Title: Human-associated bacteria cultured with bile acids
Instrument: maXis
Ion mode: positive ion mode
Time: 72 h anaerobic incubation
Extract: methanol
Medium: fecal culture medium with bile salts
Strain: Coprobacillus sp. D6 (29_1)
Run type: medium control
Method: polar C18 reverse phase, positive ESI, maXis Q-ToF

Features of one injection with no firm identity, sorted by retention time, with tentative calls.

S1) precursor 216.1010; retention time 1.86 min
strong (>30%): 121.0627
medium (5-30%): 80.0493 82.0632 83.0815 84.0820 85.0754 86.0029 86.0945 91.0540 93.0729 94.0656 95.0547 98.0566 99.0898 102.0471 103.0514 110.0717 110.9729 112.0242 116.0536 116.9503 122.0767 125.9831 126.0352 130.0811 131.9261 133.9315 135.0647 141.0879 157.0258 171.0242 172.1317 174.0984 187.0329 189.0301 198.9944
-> Tentative composition C13H14NO2+. This scan alone may not settle the call. Some main peaks are unassigned, so the spectrum may be mixed.

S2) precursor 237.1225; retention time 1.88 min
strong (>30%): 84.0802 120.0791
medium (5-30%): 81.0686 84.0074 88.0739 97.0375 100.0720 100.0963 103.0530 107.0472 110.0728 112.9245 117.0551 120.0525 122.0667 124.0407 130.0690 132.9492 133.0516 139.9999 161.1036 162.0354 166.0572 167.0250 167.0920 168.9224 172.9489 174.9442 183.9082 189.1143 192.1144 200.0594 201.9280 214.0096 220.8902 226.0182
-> Ion formula C12H17N2O3+; adduct and structure open. This scan alone may not settle the call.

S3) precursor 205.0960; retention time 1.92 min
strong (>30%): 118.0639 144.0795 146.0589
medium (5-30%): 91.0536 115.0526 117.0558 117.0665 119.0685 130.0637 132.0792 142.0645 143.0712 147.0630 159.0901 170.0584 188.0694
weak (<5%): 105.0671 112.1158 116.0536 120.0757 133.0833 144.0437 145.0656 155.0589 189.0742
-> Tentative composition C11H13N2O2+. This scan alone may not settle the call.

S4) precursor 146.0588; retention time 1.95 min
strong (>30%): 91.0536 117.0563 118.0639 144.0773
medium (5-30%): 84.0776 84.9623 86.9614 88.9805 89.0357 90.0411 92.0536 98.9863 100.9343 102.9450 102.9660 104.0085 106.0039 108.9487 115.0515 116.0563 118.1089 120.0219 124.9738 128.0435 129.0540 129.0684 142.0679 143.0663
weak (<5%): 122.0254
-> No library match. No formula scored well. Neutral losses: CO to 118.0639. Small ions: 91.0536 C7H7+. Possible markers: 91.0536 (benzyl or tropylium).

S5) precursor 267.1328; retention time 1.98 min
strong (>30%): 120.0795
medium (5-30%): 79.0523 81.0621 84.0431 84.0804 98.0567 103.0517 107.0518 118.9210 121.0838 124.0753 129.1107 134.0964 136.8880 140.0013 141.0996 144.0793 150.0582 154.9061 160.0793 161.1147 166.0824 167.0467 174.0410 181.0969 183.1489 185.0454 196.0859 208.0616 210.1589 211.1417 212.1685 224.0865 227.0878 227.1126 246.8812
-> Ion formula C13H19N2O4+; adduct and structure open. This scan alone may not settle the call.

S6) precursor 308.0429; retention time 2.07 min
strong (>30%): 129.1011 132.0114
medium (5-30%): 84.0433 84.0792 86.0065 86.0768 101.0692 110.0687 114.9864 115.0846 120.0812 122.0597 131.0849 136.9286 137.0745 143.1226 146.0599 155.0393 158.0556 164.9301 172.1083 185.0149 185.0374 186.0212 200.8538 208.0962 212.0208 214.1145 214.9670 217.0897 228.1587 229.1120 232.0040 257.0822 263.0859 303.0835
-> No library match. No formula scored well. Neutral losses: C6H8O6 to 132.0114. Small ions: 131.0849 C10H11+, 120.0812 C8H10N+.

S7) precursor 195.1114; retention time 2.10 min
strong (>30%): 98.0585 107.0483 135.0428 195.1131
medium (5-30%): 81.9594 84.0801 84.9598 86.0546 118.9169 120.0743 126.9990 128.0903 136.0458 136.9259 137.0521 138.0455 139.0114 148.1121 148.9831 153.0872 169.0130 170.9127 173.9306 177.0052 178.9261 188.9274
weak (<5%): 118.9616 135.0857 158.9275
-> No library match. No formula scored well. Small ions: 148.1121 C10H14N+, 84.0801 C5H10N+.

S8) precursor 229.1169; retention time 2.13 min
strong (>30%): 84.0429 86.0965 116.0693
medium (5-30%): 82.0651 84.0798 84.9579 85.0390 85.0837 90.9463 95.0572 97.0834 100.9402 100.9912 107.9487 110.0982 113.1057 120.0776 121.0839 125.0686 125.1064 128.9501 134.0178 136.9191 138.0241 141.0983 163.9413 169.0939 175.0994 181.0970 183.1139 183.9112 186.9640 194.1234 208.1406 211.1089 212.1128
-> Tentative composition C10H17N2O4+. This scan alone may not settle the call.

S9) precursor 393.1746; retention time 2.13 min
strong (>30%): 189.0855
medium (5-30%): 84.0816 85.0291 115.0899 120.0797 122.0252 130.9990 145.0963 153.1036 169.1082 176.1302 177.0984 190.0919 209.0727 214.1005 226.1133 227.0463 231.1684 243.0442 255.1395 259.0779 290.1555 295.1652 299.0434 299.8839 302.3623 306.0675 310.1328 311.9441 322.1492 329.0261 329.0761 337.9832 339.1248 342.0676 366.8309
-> Tentative composition C18H25N4O6+. This scan alone may not settle the call.

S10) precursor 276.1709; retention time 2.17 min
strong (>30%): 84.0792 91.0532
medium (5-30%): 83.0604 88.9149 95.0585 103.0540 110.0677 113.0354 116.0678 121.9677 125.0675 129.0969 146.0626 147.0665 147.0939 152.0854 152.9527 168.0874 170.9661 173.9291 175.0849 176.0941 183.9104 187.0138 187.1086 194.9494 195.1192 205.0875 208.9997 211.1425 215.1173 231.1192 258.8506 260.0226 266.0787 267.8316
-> Tentative composition C15H22N3O2+. This scan alone may not settle the call. Some main peaks are unassigned, so the spectrum may be mixed.

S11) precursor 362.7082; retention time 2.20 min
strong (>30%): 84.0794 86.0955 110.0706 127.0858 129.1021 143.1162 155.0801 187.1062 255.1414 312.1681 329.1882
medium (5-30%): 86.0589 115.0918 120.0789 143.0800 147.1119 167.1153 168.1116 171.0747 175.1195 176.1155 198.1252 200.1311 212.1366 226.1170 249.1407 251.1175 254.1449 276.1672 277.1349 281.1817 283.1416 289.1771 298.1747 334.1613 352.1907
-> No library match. No formula scored well. Small ions: 147.1119 C6H15N2O2+, 110.0706 C5H8N3+, 86.0955 C5H12N+. Possible markers: 110.0706 (histidine immonium), 86.0955 (leucine or isoleucine immonium).

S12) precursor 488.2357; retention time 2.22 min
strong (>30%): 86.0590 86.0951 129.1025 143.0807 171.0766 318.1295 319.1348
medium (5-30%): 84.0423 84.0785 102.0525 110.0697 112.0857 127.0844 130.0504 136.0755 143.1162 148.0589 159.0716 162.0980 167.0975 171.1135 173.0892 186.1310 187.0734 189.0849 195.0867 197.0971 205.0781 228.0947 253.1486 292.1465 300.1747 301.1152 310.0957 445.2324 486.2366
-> C20H34N5O9+; most likely C20H33N5O9 as [M+H]+. No structure assigned. Estimated probability 0.72.
Possible structures for C20H33N5O9 [M+H]+ (probability): CC(C)CC(NC(=O)CN)C(=O)N1CC(O)CC1C(=O)NCC(=O)NC(CCC(=O)O)C(=O)O (0.25); CCC(C)C(NC(=O)CN)C(=O)N1CC(O)CC1C(=O)NCC(=O)NC(CCC(=O)O)C(=O)O (in silico) (0.03); other (0.72)
Assigned peaks: 129.1025 C6H13N2O+; 130.0504 C5H8NO3+; 136.0755 C8H10NO+; 143.0807 C6H11N2O2+; 171.0766 C7H11N2O3+; 171.1135 C8H15N2O2+; 187.0734 C10H9N3O+•; 197.0971 C14H13O+; 300.1747 C10H26N3O7+; 301.1152 C11H17N4O6+; 310.0957 C17H14N2O4+•; 318.1295 C12H20N3O7+

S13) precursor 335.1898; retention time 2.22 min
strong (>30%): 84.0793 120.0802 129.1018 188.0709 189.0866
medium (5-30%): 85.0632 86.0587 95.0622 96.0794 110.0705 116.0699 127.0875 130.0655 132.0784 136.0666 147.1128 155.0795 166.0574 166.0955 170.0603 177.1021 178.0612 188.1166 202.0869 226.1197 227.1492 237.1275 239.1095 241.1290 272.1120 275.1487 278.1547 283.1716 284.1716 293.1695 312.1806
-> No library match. No formula scored well. Small ions: 147.1128 C6H15N2O2+, 130.0655 C9H8N+, 127.0875 C6H11N2O+, 120.0802 C8H10N+, 116.0699 C5H10NO2+, 110.0705 C5H8N3+. Possible markers: 130.0655 (indole methylene), 120.0802 (phenylalanine immonium), 110.0705 (histidine immonium).

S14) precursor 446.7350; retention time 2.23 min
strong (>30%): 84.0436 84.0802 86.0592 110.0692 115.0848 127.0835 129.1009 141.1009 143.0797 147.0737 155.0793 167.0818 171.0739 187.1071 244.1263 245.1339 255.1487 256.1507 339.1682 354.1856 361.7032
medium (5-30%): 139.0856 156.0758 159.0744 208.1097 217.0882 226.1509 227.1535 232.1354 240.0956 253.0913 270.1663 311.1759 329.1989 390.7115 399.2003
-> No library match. No formula scored well. Small ions: 86.0592 C4H8NO+, 84.0802 C5H10N+, 84.0436 C4H6NO+. Possible markers: 84.0802 (lysine or pipecolate immonium), 84.0436 (glutamate or glutamine fragment).

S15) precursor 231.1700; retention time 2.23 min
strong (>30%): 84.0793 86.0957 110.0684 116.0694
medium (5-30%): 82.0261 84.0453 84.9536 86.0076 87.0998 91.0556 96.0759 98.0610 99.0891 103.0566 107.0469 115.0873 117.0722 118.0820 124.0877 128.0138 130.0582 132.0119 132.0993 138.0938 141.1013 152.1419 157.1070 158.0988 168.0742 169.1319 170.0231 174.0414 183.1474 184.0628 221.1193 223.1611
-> Tentative composition C11H23N2O3+.

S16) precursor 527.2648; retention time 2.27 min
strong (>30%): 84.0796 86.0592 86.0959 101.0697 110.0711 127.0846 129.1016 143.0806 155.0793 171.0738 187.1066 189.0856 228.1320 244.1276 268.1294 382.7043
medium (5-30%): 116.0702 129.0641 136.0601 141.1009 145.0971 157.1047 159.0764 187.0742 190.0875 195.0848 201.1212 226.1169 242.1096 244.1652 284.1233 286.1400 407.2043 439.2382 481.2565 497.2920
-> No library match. No formula scored well. Small ions: 159.0764 C6H11N2O3+, 145.0971 C6H13N2O2+, 143.0806 C6H11N2O2+, 116.0702 C5H10NO2+, 110.0711 C5H8N3+, 86.0959 C5H12N+, 86.0592 C4H8NO+. Possible markers: 110.0711 (histidine immonium), 86.0959 (leucine or isoleucine immonium).
